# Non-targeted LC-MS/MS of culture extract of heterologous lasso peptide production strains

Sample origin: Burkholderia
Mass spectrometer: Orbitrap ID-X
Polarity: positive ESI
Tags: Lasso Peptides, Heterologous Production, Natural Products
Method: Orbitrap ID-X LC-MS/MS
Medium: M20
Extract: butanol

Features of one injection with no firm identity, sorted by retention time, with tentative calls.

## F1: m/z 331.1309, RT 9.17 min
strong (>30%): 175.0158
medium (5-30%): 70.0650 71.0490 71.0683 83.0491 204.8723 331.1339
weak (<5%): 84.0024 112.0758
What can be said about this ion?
Low-mass fragments fit 83.0491 C5H7O+, 71.0490 C4H7O+, 70.0650 C4H8N+. Tentative formulas, best first: C12H24N2NaO5S+ (score 0.13, explains 84%).

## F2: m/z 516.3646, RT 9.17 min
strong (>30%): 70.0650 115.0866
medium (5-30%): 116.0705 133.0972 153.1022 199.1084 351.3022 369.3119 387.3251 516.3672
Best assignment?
Ion formula probably C29H51NNaO5+. This ion alone may not settle the call.

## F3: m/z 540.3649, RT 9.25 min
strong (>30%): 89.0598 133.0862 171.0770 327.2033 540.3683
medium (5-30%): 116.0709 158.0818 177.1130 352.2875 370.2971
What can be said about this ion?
Low-mass fragments fit 158.0818 C7H12NO3+, 133.0862 C6H13O3+, 116.0709 C5H10NO2+, 89.0598 C4H9O2+. Tentative formulas, best first: C28H50N3O7+ (score 0.30, explains 88%).

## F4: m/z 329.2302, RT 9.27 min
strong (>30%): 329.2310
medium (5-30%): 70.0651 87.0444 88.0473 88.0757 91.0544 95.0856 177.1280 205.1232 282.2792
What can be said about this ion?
Low-mass fragments fit 95.0856 C7H11+, 91.0544 C7H7+, 88.0757 C4H10NO+, 87.0444 C4H7O2+, 70.0651 C4H8N+.

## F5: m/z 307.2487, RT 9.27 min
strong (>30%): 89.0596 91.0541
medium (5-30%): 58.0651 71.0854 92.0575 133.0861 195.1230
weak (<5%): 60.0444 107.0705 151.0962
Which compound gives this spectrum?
[M+H]+ of C16H34O5; best candidate, uncertain: CCCCCCCCOCCOCCOCCOCCO. Likely class: Organooxygen compounds. Estimated probability 0.69.
Annotated peaks: 71.0854 = C5H11+ | 89.0596 = C4H9O2+ | 91.0541 = C7H7+ | 133.0861 = C6H13O3+ | 195.1230 = C8H19O5+
Ranked candidates for C16H34O5 [M+H]+: 0.69 CCCCCCCCOCCOCCOCCOCCO | 0.31 other

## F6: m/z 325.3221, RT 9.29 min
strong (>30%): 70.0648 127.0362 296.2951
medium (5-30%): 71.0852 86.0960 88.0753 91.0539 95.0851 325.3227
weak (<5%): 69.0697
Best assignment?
Ion formula probably C20H41N2O+. Estimated probability 0.88.
Annotated peaks: 69.0697 = C5H9+ | 70.0648 = C4H8N+ | 71.0852 = C5H11+ | 86.0960 = C5H12N+ | 88.0753 = C4H10NO+ | 91.0539 = C7H7+ | 95.0851 = C7H11+ | 296.2951 = C19H38NO+ loss of CH3N | 325.3227 = C20H41N2O+ precursor

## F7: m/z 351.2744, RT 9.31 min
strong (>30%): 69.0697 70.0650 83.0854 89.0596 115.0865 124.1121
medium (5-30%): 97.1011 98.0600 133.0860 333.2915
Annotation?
Low-mass fragments fit 133.0860 C6H13O3+, 124.1121 C8H14N+, 115.0865 C5H11N2O+, 98.0600 C5H8NO+, 97.1011 C7H13+, 89.0596 C4H9O2+, 83.0854 C6H11+, 70.0650 C4H8N+, 69.0697 C5H9+.

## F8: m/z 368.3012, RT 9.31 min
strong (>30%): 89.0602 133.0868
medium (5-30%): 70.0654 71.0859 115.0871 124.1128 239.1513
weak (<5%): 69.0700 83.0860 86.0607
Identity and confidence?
[M+NH4]+ of C18H38O6; best candidate, uncertain: 3,6,9,12,15-Pentaoxatricosan-1-ol, CCCCCCCCOCCOCCOCCOCCOCCO. Estimated probability 0.69.
Annotated peaks: 71.0859 = C5H11+ | 89.0602 = C4H9O2+ | 133.0868 = C6H13O3+
Ranked candidates for C18H38O6 [M+NH4]+: 0.69 3,6,9,12,15-Pentaoxatricosan-1-ol, CCCCCCCCOCCOCCOCCOCCOCCO | 0.31 other

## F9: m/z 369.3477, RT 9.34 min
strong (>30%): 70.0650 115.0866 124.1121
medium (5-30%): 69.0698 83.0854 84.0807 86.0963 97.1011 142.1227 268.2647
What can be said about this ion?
C22H45N2O2+; most likely C22H44N2O2 as [M+H]+. No structure assigned. A better scan would help confirm this. Estimated probability 0.71.
Annotated peaks: 69.0698 = C5H9+ | 70.0650 = C4H8N+ | 83.0854 = C6H11+ | 84.0807 = C5H10N+ | 86.0963 = C5H12N+ | 97.1011 = C7H13+ | 115.0866 = C5H11N2O+ | 124.1121 = C8H14N+ | 142.1227 = C8H16NO+ | 268.2647 = C17H34NO+

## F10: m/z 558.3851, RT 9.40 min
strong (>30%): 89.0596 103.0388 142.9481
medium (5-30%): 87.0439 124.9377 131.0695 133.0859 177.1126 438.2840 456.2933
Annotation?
C26H56NO11+; most likely C26H52O11 as [M+NH4]+. No structure assigned. Estimated probability 0.92.
Annotated peaks: 87.0439 = C4H7O2+ | 89.0596 = C4H9O2+ | 103.0388 = C4H7O3+ | 131.0695 = C6H11O3+ | 133.0859 = C6H13O3+ | 177.1126 = C8H17O4+
Ranked candidates for C26H52O11 [M+NH4]+: 0.52 CCCCCCCCOCCOCCOCCOCCOCCOCCOCCOCCOCC(=O)O | 0.48 other

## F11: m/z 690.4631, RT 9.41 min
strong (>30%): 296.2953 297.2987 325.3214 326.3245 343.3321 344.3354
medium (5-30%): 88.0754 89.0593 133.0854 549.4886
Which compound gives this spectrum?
Ion formula C32H68NO14+; adduct and structure open. A better scan would help confirm this. Much of the strong signal is not assigned to this ion.

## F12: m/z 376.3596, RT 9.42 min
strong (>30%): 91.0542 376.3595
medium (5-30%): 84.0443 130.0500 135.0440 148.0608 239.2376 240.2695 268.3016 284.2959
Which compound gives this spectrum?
C25H46NO+; most likely C25H46NO as [M]+. No structure assigned. Estimated probability 0.73.
Annotated peaks: 84.0443 = C4H6NO+ | 91.0542 = C7H7+ | 239.2376 = C16H31O+ | 240.2695 = C16H34N+ | 284.2959 = C18H38NO+ loss of C7H8 | 376.3595 = C25H46NO+ precursor
Ranked candidates for C25H46NO [M]+: 0.09 CCCCCCCCCCCCCCCC(O)[N+](C)(C)Cc1ccccc1 (in silico) | 0.05 CCCCCCCCCCCCC(O)CCC[N+](C)(C)Cc1ccccc1 (in silico) | 0.04 benzyl-(2-hydroxyhexadecan-3-yl)-dimethylazanium, CCCCCCCCCCCCCC(C(C)O)[N+](C)(C)Cc1ccccc1 | 0.03 benzyl-(2-hydroxyhexadecyl)-dimethylazanium, CCCCCCCCCCCCCCC(O)C[N+](C)(C)Cc1ccccc1 | 0.79 other

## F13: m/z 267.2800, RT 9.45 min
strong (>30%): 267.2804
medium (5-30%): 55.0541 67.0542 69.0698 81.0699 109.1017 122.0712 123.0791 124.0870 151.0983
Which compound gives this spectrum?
Low-mass fragments fit 109.1017 C8H13+, 81.0699 C6H9+, 69.0698 C5H9+, 67.0542 C5H7+, 55.0541 C4H7+.

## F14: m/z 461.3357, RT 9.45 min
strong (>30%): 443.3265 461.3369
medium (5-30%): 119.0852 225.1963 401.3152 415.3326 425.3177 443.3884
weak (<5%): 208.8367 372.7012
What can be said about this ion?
Ion formula probably C25H46N2NaO4+. A better scan would help confirm this. Estimated probability 0.79.
Annotated peaks: 119.0852 = C9H11+ | 225.1963 = C13H25N2O+ | 443.3265 = C25H44N2NaO3+ loss of H2O | 461.3369 = C25H46N2NaO4+ precursor

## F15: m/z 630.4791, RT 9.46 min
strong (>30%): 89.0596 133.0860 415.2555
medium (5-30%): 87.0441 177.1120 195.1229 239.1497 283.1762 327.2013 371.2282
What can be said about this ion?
C31H68NO11+; most likely C31H64O11 as [M+NH4]+. No structure assigned. Estimated probability 0.82.
Annotated peaks: 87.0441 = C4H7O2+ | 89.0596 = C4H9O2+ | 133.0860 = C6H13O3+ | 177.1120 = C8H17O4+ | 195.1229 = C8H19O5+ | 239.1497 = C10H23O6+ | 283.1762 = C12H27O7+ | 327.2013 = C14H31O8+ | 371.2282 = C16H35O9+ | 415.2555 = C18H39O10+
Ranked candidates for C31H64O11 [M+NH4]+: 0.35 CCCCCCCCCCCOCCOCCOCCOCCOCCOCCOCCOCCOCCOCCO | 0.07 CCCCCC(CCCCC)OCCOCCOCCOCCOCCOCCOCCOCCOCCOCCO | 0.58 other

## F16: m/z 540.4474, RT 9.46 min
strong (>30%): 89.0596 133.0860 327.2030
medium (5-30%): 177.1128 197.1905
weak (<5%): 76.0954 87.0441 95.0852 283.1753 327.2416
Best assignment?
Tentatively CCCCCCCCCCCCCCOCCOCCOCCOCCOCCOCCOCCO or a related isomer (C28H58O8, [M+NH4]+). Likely class: Organooxygen compounds. Estimated probability 0.60.
Annotated peaks: 197.1905 = C13H25O+ | 283.1753 = C12H27O7+ | 327.2030 = C14H31O8+
Ranked candidates for C28H58O8 [M+NH4]+: 0.60 CCCCCCCCCCCCCCOCCOCCOCCOCCOCCOCCOCCO | 0.40 other

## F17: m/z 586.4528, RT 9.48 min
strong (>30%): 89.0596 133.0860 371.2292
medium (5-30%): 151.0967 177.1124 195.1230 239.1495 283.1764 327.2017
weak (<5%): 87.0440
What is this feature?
C29H64NO10+; most likely C29H60O10 as [M+NH4]+. No structure assigned. Estimated probability 0.84.
Annotated peaks: 87.0440 = C4H7O2+ | 89.0596 = C4H9O2+ | 133.0860 = C6H13O3+ | 151.0967 = C6H15O4+ | 177.1124 = C8H17O4+ | 195.1230 = C8H19O5+ | 239.1495 = C10H23O6+ | 283.1764 = C12H27O7+ | 327.2017 = C14H31O8+ | 371.2292 = C16H35O9+

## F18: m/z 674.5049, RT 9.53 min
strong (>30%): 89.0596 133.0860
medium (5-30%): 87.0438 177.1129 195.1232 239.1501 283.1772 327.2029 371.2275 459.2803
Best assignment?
Ion formula probably C33H72NO12+. Estimated probability 0.62.
Annotated peaks: 87.0438 = C4H7O2+ | 89.0596 = C4H9O2+ | 133.0860 = C6H13O3+ | 177.1129 = C8H17O4+ | 195.1232 = C8H19O5+ | 239.1501 = C10H23O6+ | 283.1772 = C15H25NO4+• | 327.2029 = C14H31O8+ | 371.2275 = C16H35O9+ | 459.2803 = C20H43O11+
Ranked candidates for C33H68O12 [M+NH4]+: 0.22 CCCCCCCCCCCOCCOCCOCCOCCOCCOCCOCCOCCOCCOCCOCCO | 0.78 other

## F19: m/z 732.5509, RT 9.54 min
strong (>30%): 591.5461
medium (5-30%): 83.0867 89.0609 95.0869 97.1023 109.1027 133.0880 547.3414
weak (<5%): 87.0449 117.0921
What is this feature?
Ion formula probably C36H78NO13+. A better scan would help confirm this.

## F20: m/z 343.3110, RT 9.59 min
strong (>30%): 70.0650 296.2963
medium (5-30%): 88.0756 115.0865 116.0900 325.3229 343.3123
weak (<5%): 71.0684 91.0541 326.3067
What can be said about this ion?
Low-mass fragments fit 115.0865 C5H11N2O+, 88.0756 C4H10NO+, 70.0650 C4H8N+.

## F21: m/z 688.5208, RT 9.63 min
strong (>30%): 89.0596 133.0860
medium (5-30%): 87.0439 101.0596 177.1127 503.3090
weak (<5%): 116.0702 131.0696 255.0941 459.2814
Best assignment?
C34H74NO12+; most likely C34H70O12 as [M+NH4]+. No structure assigned. Estimated probability 0.88.
Annotated peaks: 87.0439 = C4H7O2+ | 89.0596 = C4H9O2+ | 101.0596 = C5H9O2+ | 133.0860 = C6H13O3+ | 177.1127 = C8H17O4+
Ranked candidates for C34H70O12 [M+NH4]+: 0.36 CCCCCCCCCCCCOCCOCCOCCOCCOCCOCCOCCOCCOCCOCCOCCO | 0.04 CCCCCCCCCCC(C)OCCOCCOCCOCCOCCOCCOCCOCCOCCOCCOCCO (in silico) | 0.60 other

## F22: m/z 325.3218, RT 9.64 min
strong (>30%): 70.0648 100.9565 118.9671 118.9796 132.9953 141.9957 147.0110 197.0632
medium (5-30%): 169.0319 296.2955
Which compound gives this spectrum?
Ion formula C20H41N2O+; adduct and structure open. A better scan would help confirm this. Much of the strong signal is not assigned to this ion.

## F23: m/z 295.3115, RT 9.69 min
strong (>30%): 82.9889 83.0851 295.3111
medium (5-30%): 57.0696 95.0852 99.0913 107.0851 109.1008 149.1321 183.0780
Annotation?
Low-mass fragments fit 109.1008 C8H13+, 99.0913 C5H11N2+, 95.0852 C7H11+, 83.0851 C6H11+, 57.0696 C4H9+.

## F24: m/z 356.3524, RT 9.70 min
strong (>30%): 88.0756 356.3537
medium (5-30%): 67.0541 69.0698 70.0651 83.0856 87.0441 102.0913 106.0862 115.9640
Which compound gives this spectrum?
Tentatively n-oleyldiethanolamine, CCCCCCCCC=CCCCCCCCCN(CCO)CCO or a related isomer (C22H45NO2, [M+H]+). Estimated probability 0.51.
Annotated peaks: 67.0541 = C5H7+ | 69.0698 = C5H9+ | 70.0651 = C4H8N+ | 83.0856 = C6H11+ | 87.0441 = C4H7O2+ | 88.0756 = C4H10NO+ | 102.0913 = C5H12NO+ | 106.0862 = C4H12NO2+ | 356.3537 = C22H46NO2+ precursor
Ranked candidates for C22H45NO2 [M+H]+: 0.51 n-oleyldiethanolamine, CCCCCCCCC=CCCCCCCCCN(CCO)CCO | 0.49 other

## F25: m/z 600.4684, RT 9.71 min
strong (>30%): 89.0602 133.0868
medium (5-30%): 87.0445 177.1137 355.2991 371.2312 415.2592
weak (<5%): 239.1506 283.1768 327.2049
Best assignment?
Likely Polidocanol, CCCCCCCCCCCCOCCOCCOCCOCCOCCOCCOCCOCCOCCO or a close isomer (C30H62O10, [M+NH4]+). Likely class: Organooxygen compounds. A better scan would help confirm this. Estimated probability 0.82.
Annotated peaks: 87.0445 = C4H7O2+ | 89.0602 = C4H9O2+ | 133.0868 = C6H13O3+
Ranked candidates for C30H62O10 [M+NH4]+: 0.82 Polidocanol, CCCCCCCCCCCCOCCOCCOCCOCCOCCOCCOCCOCCOCCO | 0.18 other

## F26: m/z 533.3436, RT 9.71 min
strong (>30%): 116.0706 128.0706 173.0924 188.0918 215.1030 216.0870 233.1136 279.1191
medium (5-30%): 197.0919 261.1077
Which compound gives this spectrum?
Tentative formulas, best first: C26H49N2O9+ (score 0.81, explains 97%). If right, neutral C26H48N2O9, [M+H]+. If C26H49N2O9+: fragment formulas: 279.1191 C10H19N2O7+, 261.1077 C10H17N2O6+, 233.1136 C9H17N2O5+, 216.0870 C9H14NO5+, 215.1030 C9H15N2O4+, 197.0919 C9H13N2O3+, 188.0918 C8H14NO4+, 173.0924 C7H13N2O3+, 128.0706 C6H10NO2+, 116.0706 C5H10NO2+.

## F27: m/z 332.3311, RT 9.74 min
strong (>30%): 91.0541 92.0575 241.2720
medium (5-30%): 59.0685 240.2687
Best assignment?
Tentatively Benzyl-dimethyl-tetradecylammonium, CCCCCCCCCCCCCC[N+](C)(C)Cc1ccccc1 or a related isomer (C23H42N, [M]+). Estimated probability 0.67.
Annotated peaks: 91.0541 = C7H7+ | 240.2687 = C16H34N+ loss of C7H8
Ranked candidates for C23H42N [M]+: 0.67 Benzyl-dimethyl-tetradecylammonium, CCCCCCCCCCCCCC[N+](C)(C)Cc1ccccc1 | 0.33 other

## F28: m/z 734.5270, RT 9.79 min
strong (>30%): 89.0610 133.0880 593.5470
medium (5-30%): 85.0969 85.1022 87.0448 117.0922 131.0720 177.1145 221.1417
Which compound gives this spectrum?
Ion formula probably C35H76NO14+. A better scan would help confirm this.

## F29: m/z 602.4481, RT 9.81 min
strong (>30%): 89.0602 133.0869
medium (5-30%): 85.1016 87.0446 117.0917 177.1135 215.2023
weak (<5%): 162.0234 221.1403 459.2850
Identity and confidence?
C29H64NO11+; most likely C29H60O11 as [M+NH4]+. No structure assigned. Likely class: Organooxygen compounds. A better scan would help confirm this. Estimated probability 0.92.
Annotated peaks: 85.1016 = C6H13+ | 87.0446 = C4H7O2+ | 89.0602 = C4H9O2+ | 117.0917 = C6H13O2+ | 133.0869 = C6H13O3+
Ranked candidates for C29H60O11 [M+NH4]+: 0.17 CCCCCCCCCOCCOCCOCCOCCOCCOCCOCCOCCOCCOCCO | 0.03 CCCCCCCC(C)OCCOCCOCCOCCOCCOCCOCCOCCOCCOCCO (in silico) | 0.80 other

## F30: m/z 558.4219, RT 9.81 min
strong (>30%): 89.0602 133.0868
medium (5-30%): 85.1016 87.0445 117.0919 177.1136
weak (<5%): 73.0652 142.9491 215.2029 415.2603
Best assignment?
[M+NH4]+ of C27H56O10; best candidate, uncertain: CCCCCCCCCOCCOCCOCCOCCOCCOCCOCCOCCOCCO. Estimated probability 0.70.
Annotated peaks: 73.0652 = C4H9O+ | 85.1016 = C6H13+ | 87.0445 = C4H7O2+ | 89.0602 = C4H9O2+ | 117.0919 = C6H13O2+ | 133.0868 = C6H13O3+
Ranked candidates for C27H56O10 [M+NH4]+: 0.70 CCCCCCCCCOCCOCCOCCOCCOCCOCCOCCOCCOCCO | 0.30 other
